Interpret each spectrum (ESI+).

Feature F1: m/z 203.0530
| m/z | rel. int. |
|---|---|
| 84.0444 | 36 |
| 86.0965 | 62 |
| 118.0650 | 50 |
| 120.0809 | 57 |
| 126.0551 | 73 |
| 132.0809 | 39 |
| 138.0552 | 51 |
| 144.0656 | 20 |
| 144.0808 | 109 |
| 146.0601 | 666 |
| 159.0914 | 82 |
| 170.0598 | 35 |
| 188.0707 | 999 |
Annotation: Ion formula probably C6H12NaO6+. This spectrum alone may not be enough to confirm it. Some main peaks are unassigned, so the spectrum may be mixed. Retention 87 s.

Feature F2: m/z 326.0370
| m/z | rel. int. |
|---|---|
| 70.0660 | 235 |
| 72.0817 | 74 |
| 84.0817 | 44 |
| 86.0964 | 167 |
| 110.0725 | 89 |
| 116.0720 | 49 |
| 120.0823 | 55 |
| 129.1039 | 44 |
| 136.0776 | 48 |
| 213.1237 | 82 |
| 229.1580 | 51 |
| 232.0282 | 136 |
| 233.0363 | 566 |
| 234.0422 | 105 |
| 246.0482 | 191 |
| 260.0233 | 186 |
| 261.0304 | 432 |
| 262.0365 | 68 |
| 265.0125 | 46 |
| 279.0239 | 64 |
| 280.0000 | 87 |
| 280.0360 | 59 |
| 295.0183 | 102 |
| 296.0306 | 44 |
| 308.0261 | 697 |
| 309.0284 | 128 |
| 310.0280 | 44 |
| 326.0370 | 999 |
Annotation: [M+H]+ of C11H11N5O3S2, probably Urothion, CSc1c(C(O)CO)sc2nc3nc(N)[nH]c(=O)c3nc12. Likely class: Pteridines and derivatives. Estimated probability 0.77. Retention 90 s.
Possible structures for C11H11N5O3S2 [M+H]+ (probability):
Urothion, CSc1c(C(O)CO)sc2nc3nc(N)[nH]c(=O)c3nc12, p=77%
not listed, p=23%
Assigned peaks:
m/z 326.0370 precursor
m/z 308.0261 C11H10N5O2S2+ (loss of H2O)
m/z 295.0183 C10H9N5O2S2+•
m/z 261.0304 C10H7N5O2S+•
m/z 260.0233 C10H6N5O2S+ (loss of CH6OS)
m/z 233.0363 C9H7N5OS+•
m/z 232.0282 C9H6N5OS+ (loss of C2H6O2S)
m/z 70.0660 C4H8N+

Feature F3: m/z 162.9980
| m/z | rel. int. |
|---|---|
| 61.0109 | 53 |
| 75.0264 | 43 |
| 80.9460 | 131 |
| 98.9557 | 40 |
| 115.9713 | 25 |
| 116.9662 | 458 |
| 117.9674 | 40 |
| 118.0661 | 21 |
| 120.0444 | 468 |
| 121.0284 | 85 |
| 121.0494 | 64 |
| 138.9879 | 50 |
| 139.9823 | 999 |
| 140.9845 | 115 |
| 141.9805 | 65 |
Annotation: Likely inorganic or metal-containing ion. Estimated probability 0.80. Retention 84 s.

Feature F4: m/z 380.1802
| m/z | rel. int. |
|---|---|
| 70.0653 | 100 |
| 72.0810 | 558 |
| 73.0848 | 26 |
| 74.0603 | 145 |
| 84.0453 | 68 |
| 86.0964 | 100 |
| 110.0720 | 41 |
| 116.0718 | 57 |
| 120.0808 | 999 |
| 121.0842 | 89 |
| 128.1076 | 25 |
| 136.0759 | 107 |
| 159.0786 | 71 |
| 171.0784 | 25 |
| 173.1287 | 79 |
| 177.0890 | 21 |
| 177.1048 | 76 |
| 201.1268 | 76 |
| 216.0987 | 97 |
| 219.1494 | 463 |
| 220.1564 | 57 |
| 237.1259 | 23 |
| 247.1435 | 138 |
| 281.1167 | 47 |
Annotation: [M+H]+ of C18H25N3O6; probably Val-Phe-Asp, CC(C)C(N)C(=O)NC(Cc1ccccc1)C(=O)NC(CC(=O)O)C(=O)O or a near isomer. Estimated probability 0.71. Retention 84 s.
Possible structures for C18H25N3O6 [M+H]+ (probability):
Val-Phe-Asp, CC(C)C(N)C(=O)NC(Cc1ccccc1)C(=O)NC(CC(=O)O)C(=O)O, p=71%
not listed, p=29%
Assigned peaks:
m/z 247.1435 C14H19N2O2+
m/z 219.1494 C13H19N2O+
m/z 216.0987 C8H14N3O4+
m/z 201.1268 C14H17O+
m/z 173.1287 C8H17N2O2+
m/z 136.0759 C8H10NO+
m/z 120.0808 C8H10N+
m/z 110.0720 C5H8N3+
m/z 86.0964 C5H12N+
m/z 84.0453 C4H6NO+
m/z 74.0603 C3H8NO+
m/z 72.0810 C4H10N+
m/z 70.0653 C4H8N+

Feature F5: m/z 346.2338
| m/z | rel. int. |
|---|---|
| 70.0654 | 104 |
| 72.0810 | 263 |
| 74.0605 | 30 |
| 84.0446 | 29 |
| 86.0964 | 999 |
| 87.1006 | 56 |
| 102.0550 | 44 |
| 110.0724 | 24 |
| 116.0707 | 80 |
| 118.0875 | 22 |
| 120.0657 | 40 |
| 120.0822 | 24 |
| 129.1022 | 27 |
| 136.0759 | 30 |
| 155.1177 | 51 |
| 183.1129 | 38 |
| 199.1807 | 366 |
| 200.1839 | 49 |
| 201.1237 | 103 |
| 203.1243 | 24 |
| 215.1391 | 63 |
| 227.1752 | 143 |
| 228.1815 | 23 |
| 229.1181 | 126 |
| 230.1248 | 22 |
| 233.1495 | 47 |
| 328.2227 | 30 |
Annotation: [M+H]+ of C16H31N3O5; a weak lead is Leu-Thr-Ile, CCC(C)C(NC(=O)C(NC(=O)C(N)CC(C)C)C(C)O)C(=O)O or something close to it. Estimated probability 0.51. Retention 92 s.
Assigned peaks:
m/z 233.1495 C10H21N2O4+
m/z 229.1181 C10H17N2O4+
m/z 227.1752 C12H23N2O2+
m/z 215.1391 C10H19N2O3+
m/z 201.1237 C9H17N2O3+
m/z 199.1807 C11H23N2O+
m/z 155.1177 C8H15N2O+
m/z 120.0657 C4H10NO3+
m/z 116.0707 C5H10NO2+
m/z 102.0550 C4H8NO2+
m/z 86.0964 C5H12N+
m/z 72.0810 C4H10N+
m/z 70.0654 C4H8N+

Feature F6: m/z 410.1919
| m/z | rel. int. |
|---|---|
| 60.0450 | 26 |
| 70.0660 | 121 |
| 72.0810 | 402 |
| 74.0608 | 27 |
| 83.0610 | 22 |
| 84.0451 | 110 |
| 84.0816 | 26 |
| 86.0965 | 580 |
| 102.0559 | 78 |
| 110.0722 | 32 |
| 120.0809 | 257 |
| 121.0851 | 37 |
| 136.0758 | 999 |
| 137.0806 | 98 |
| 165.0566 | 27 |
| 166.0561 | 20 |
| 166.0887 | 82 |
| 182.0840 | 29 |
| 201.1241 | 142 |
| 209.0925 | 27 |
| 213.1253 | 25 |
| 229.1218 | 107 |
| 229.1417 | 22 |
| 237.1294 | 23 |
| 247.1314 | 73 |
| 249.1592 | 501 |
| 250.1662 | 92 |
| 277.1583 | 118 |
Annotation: Ion C19H28N3O7+, likely [M+H]+ of C19H27N3O7; structure open. Estimated probability 0.96. Retention 84 s.
Possible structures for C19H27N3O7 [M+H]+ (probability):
Leu-Tyr-Asp, CC(C)CC(N)C(=O)NC(Cc1ccc(O)cc1)C(=O)NC(CC(=O)O)C(=O)O, p=25%
Ile-Tyr-Asp, CCC(C)C(N)C(=O)NC(Cc1ccc(O)cc1)C(=O)NC(CC(=O)O)C(=O)O, p=6%
not listed, p=69%
Assigned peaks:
m/z 277.1583 C18H19N3+•
m/z 250.1662 C11H24NO5+
m/z 249.1592 C14H21N2O2+
m/z 229.1218 C15H17O2+
m/z 201.1241 C9H17N2O3+
m/z 136.0758 C8H10NO+
m/z 120.0809 C8H10N+
m/z 102.0559 C4H8NO2+
m/z 86.0965 C5H12N+
m/z 84.0451 C4H6NO+
m/z 72.0810 C4H10N+
m/z 70.0660 C4H8N+

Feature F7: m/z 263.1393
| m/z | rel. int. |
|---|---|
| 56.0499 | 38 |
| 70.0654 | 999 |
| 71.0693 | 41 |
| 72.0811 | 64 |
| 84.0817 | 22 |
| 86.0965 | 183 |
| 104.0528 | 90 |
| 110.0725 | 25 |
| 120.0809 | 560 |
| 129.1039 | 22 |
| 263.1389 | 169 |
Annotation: [M+H]+ of C14H18N2O3; a weak lead is Prolylyphenylalanine, O=C(O)C(Cc1ccccc1)NC(=O)C1CCCN1 or something close to it. Estimated probability 0.70. Retention 89 s.
Possible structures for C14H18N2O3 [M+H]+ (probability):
Prolylyphenylalanine, O=C(O)C(Cc1ccccc1)NC(=O)C1CCCN1, p=70%
not listed, p=30%
Assigned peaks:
m/z 263.1389 precursor
m/z 120.0809 C8H10N+
m/z 86.0965 C5H12N+
m/z 72.0811 C4H10N+
m/z 70.0654 C4H8N+

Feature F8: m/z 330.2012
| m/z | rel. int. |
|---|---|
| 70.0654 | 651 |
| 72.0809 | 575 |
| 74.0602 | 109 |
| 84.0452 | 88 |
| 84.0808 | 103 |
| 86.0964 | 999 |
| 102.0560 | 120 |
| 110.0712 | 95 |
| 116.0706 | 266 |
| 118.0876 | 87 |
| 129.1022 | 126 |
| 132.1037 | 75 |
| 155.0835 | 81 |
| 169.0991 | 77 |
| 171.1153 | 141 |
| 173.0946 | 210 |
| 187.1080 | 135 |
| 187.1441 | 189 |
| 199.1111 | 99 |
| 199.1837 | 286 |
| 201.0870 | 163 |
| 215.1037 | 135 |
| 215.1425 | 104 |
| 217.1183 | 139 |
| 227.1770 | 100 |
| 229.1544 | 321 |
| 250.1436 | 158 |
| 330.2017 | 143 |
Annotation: Ion C15H28N3O5+, likely [M+H]+ of C15H27N3O5; structure open. This scan alone may not settle the call. Estimated probability 0.80. Retention 83 s.
Assigned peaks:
m/z 330.2017 precursor
m/z 250.1436 C14H20NO3+ (loss of CH8N2O2)
m/z 229.1544 C11H21N2O3+
m/z 227.1770 C12H23N2O2+
m/z 217.1183 C9H17N2O4+
m/z 215.1425 C13H17N3+•
m/z 215.1037 C9H15N2O4+
m/z 201.0870 C8H13N2O4+
m/z 199.1111 C14H15O+
m/z 187.1441 C9H19N2O2+
m/z 187.1080 C8H15N2O3+
m/z 173.0946 C10H11N3+•
m/z 129.1022 C6H13N2O+
m/z 116.0706 C5H10NO2+
m/z 110.0712 C5H8N3+
m/z 102.0560 C4H8NO2+
m/z 86.0964 C5H12N+
m/z 84.0808 C5H10N+
m/z 84.0452 C4H6NO+
m/z 74.0602 C3H8NO+
m/z 72.0809 C4H10N+
m/z 70.0654 C4H8N+

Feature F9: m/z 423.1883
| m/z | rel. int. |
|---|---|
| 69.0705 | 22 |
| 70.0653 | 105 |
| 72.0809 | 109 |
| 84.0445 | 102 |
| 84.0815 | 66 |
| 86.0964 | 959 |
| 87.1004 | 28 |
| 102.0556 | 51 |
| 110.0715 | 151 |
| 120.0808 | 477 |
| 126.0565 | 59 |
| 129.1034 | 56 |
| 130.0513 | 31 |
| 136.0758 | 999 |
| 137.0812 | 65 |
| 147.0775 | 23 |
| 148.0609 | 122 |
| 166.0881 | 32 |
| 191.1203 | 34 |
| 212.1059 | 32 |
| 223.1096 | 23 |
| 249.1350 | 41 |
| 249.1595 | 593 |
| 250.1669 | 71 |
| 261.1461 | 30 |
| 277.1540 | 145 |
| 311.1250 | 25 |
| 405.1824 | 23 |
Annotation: Ion formula probably C19H27N4O7+. Another ion of the same compound would help confirm this. Estimated probability 0.54. Retention 90 s.
Assigned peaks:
m/z 277.1540 C15H21N2O3+
m/z 249.1595 C14H21N2O2+
m/z 148.0609 C5H10NO4+
m/z 136.0758 C8H10NO+
m/z 129.1034 C6H13N2O+
m/z 120.0808 C8H10N+
m/z 110.0715 C5H8N3+
m/z 102.0556 C4H8NO2+
m/z 86.0964 C5H12N+
m/z 84.0815 C5H10N+
m/z 84.0445 C4H6NO+
m/z 72.0809 C4H10N+
m/z 70.0653 C4H8N+

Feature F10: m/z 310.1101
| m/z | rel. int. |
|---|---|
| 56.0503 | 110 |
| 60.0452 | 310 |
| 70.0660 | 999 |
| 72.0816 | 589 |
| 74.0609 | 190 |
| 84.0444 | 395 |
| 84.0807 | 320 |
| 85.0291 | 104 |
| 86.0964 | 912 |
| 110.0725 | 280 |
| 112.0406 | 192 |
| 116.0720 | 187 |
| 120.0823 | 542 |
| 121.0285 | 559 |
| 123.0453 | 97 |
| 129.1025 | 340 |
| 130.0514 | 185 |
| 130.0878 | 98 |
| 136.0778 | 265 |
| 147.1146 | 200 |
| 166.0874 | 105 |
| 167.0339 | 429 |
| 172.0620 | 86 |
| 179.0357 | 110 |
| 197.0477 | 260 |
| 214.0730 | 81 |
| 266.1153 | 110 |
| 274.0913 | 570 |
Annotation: Low-mass fragments fit 166.0874 C9H12NO2+, 86.0964 C5H12N+, 85.0291 C4H5O2+, 84.0807 C5H10N+, 84.0444 C4H6NO+, 74.0609 C3H8NO+, 72.0816 C4H10N+, 70.0660 C4H8N+, 60.0452 C2H6NO+, 56.0503 C3H6N+. Retention 87 s.

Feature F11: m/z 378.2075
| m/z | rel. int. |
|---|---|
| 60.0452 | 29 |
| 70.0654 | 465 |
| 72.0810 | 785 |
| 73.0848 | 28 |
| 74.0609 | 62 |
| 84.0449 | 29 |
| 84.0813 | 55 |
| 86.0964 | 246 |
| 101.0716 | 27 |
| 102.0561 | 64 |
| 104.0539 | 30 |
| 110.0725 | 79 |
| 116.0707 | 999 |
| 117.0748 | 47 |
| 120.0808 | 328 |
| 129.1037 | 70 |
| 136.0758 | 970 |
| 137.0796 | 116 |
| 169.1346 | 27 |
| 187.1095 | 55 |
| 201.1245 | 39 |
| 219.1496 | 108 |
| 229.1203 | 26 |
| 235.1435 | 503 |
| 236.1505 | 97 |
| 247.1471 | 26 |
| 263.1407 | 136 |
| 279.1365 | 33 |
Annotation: Low-mass fragments fit 120.0808 C8H10N+, 116.0707 C5H10NO2+, 102.0561 C4H8NO2+, 86.0964 C5H12N+, 84.0813 C5H10N+, 74.0609 C3H8NO+, 72.0810 C4H10N+, 70.0654 C4H8N+. Retention 92 s.

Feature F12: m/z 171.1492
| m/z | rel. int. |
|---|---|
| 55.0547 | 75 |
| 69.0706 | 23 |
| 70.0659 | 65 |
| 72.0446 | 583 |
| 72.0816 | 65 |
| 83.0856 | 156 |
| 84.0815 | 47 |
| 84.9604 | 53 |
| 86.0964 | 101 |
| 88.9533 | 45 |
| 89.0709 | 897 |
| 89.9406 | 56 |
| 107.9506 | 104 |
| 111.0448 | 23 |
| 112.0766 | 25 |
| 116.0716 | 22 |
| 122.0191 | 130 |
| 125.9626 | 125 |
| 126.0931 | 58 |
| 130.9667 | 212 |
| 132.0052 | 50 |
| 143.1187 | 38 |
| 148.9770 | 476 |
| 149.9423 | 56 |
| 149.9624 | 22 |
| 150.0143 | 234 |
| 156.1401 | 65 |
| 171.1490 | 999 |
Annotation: [M+H]+ of C9H18N2O; a weak lead is 3-Cyclohexyl-1,1-dimethylurea, CN(C)C(=O)NC1CCCCC1 or something close to it. Estimated probability 0.62. Retention 87 s.
Possible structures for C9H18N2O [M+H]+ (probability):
3-Cyclohexyl-1,1-dimethylurea, CN(C)C(=O)NC1CCCCC1, p=42%
not listed, p=58%
Assigned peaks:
m/z 171.1490 precursor
m/z 143.1187 C7H15N2O+ (loss of C2H4)
m/z 89.0709 C3H9N2O+ (loss of C6H10)
m/z 86.0964 C5H12N+ (loss of C4H7NO)
m/z 84.0815 C5H10N+ (loss of C4H9NO)
m/z 83.0856 C6H11+ (loss of C3H8N2O)
m/z 72.0816 C4H10N+ (loss of C5H9NO)
m/z 72.0446 C3H6NO+ (loss of C6H13N)
m/z 70.0659 C4H8N+
m/z 55.0547 C4H7+

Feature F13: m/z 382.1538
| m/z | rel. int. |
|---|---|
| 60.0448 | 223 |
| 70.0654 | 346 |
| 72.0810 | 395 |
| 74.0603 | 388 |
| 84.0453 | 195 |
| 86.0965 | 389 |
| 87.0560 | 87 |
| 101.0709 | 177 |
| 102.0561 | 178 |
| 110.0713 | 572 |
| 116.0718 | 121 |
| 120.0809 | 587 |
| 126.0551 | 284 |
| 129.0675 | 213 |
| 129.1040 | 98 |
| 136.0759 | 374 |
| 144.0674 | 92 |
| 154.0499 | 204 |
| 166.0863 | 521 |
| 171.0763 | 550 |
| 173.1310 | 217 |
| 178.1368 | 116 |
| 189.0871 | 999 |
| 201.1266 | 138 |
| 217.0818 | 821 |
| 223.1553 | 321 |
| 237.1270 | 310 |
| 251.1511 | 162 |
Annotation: Low-mass fragments fit 171.0763 C7H11N2O3+, 120.0809 C8H10N+, 116.0718 C5H10NO2+, 102.0561 C4H8NO2+, 101.0709 C4H9N2O+, 87.0560 C3H7N2O+, 86.0965 C5H12N+, 84.0453 C4H6NO+, 74.0603 C3H8NO+, 72.0810 C4H10N+, 70.0654 C4H8N+, 60.0448 C2H6NO+. Retention 94 s.

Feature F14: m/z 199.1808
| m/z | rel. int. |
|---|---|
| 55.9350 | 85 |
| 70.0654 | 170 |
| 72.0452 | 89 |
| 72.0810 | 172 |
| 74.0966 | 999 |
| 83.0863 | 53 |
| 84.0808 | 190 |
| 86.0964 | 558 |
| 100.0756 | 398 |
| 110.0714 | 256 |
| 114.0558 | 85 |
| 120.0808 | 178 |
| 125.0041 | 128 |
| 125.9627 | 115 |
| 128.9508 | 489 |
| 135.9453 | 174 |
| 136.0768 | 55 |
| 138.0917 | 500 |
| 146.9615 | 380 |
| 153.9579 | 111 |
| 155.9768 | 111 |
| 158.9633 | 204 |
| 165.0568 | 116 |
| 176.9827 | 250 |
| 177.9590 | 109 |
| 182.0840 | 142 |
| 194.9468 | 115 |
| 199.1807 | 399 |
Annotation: Ion C11H23N2O+, likely [M+H]+ of C11H22N2O; structure open. Retention 88 s.

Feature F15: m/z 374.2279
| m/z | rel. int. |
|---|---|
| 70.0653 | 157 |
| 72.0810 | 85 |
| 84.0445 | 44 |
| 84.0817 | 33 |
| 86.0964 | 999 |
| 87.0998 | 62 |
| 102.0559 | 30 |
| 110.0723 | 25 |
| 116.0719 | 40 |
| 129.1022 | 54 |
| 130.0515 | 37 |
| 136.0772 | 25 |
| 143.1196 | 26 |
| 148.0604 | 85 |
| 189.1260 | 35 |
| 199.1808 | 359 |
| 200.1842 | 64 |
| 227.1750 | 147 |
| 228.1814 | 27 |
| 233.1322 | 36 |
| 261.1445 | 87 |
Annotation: [M+H]+ of C17H31N3O6; a weak lead is Ile-Ile-Glu, CCC(C)C(N)C(=O)NC(C(=O)NC(CCC(=O)O)C(=O)O)C(C)CC or something close to it. Estimated probability 0.51. Retention 88 s.
Possible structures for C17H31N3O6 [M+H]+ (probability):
Ile-Ile-Glu, CCC(C)C(N)C(=O)NC(C(=O)NC(CCC(=O)O)C(=O)O)C(C)CC, p=16%
Leu-Leu-Glu, CC(C)CC(N)C(=O)NC(CC(C)C)C(=O)NC(CCC(=O)O)C(=O)O, p=10%
Ile-Leu-Glu, CCC(C)C(N)C(=O)NC(CC(C)C)C(=O)NC(CCC(=O)O)C(=O)O, p=7%
Leu-Ile-Glu, CCC(C)C(NC(=O)C(N)CC(C)C)C(=O)NC(CCC(=O)O)C(=O)O, p=5%
not listed, p=62%
Assigned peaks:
m/z 261.1445 C11H21N2O5+
m/z 227.1750 C12H23N2O2+
m/z 199.1808 C11H23N2O+
m/z 148.0604 C5H10NO4+
m/z 129.1022 C6H13N2O+
m/z 86.0964 C5H12N+
m/z 84.0445 C4H6NO+
m/z 72.0810 C4H10N+
m/z 70.0653 C4H8N+

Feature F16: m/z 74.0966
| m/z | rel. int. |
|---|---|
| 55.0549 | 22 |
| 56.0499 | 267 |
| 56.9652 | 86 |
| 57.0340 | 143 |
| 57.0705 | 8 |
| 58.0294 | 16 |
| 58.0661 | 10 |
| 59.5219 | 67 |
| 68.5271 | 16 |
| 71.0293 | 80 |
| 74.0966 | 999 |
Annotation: Ion formula probably C4H12N+. Retention 90 s.

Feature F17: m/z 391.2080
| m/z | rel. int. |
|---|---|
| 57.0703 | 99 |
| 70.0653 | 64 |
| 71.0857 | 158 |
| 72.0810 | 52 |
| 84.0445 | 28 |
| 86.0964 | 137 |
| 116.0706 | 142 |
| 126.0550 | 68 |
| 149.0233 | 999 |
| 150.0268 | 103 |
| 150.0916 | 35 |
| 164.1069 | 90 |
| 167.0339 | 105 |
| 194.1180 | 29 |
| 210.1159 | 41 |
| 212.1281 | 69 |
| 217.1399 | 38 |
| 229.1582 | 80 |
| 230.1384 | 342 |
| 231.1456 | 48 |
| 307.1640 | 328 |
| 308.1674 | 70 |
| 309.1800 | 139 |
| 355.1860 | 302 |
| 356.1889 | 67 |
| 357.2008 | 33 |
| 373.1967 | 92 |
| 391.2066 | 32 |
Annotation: Ion C17H31N2O8+, likely [M+H]+ of C17H30N2O8; structure open. Likely class: Carboxylic acids and derivatives. This scan alone may not settle the call. Estimated probability 0.91. Retention 87 s.
Possible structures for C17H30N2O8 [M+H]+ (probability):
CC(C)CC(NCC(=O)C(O)C(O)C(O)CO)C(=O)N1CCCC1C(=O)O (in silico), p=13%
not listed, p=87%
Assigned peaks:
m/z 391.2066 precursor
m/z 373.1967 C17H29N2O7+ (loss of H2O)
m/z 355.1860 C17H27N2O6+ (loss of 2 H2O)
m/z 309.1800 C16H25N2O4+ (loss of CH6O4)
m/z 307.1640 C16H23N2O4+ (loss of CH8O4)
m/z 230.1384 C11H20NO4+
m/z 229.1582 C16H21O+
m/z 212.1281 C11H18NO3+
m/z 167.0339 C8H7O4+
m/z 164.1069 C10H14NO+
m/z 149.0233 C8H5O3+
m/z 126.0550 C6H8NO2+
m/z 116.0706 C5H10NO2+
m/z 86.0964 C5H12N+
m/z 72.0810 C4H10N+
m/z 71.0857 C5H11+
m/z 70.0653 C4H8N+
m/z 57.0703 C4H9+

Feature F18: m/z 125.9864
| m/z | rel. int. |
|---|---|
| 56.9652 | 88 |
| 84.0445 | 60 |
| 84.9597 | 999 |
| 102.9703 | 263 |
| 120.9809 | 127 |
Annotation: Probably not a sample metabolite as such: calcium adduct ion, CaC3H4NO2+. Estimated probability 0.65. Retention 80 s.

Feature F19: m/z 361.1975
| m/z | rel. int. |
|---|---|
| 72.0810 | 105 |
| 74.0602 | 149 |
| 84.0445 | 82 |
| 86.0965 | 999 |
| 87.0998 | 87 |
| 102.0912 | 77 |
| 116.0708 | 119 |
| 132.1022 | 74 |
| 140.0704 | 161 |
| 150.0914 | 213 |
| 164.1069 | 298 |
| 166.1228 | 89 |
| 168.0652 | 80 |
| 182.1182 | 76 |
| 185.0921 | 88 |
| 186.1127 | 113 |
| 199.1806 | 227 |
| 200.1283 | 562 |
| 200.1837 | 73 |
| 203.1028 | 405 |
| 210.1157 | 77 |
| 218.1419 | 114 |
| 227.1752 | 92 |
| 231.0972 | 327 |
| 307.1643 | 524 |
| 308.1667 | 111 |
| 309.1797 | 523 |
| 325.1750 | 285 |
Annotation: Ion C16H29N2O7+, likely [M+H]+ of C16H28N2O7; structure open. Estimated probability 0.81. Retention 82 s.
Assigned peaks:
m/z 325.1750 C16H25N2O5+ (loss of 2 H2O)
m/z 307.1643 C16H23N2O4+ (loss of 3 H2O)
m/z 231.0972 C9H15N2O5+
m/z 227.1752 C12H23N2O2+
m/z 218.1419 C13H18N2O+•
m/z 203.1028 C8H15N2O4+
m/z 200.1283 C10H18NO3+
m/z 199.1806 C11H23N2O+
m/z 186.1127 C9H16NO3+
m/z 185.0921 C8H13N2O3+
m/z 182.1182 C10H16NO2+
m/z 168.0652 C8H10NO3+
m/z 166.1228 C10H16NO+
m/z 164.1069 C10H14NO+
m/z 150.0914 C9H12NO+
m/z 140.0704 C7H10NO2+
m/z 132.1022 C6H14NO2+
m/z 116.0708 C5H10NO2+
m/z 102.0912 C5H12NO+
m/z 86.0965 C5H12N+
m/z 84.0445 C4H6NO+
m/z 74.0602 C3H8NO+
m/z 72.0810 C4H10N+

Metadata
Organism: Mus musculus
Instrument: Q-Exactive
Preparation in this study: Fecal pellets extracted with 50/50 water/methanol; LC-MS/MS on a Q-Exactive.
Setting: In chamber
Material: feces
Treatment: intermittent hypoxia (IHH)
Extract: 50/50 water/methanol
Latitude and longitude as deposited: 32.84 N, 117.26 W
Time: collection 7
Medium: high-fat diet
Genotype: LDLR knockout
Dose: 6 weeks
Cage: 5
Project: Mouse Fecal Metabolites
Keywords: Mouse, Fecal, Feces
MassIVE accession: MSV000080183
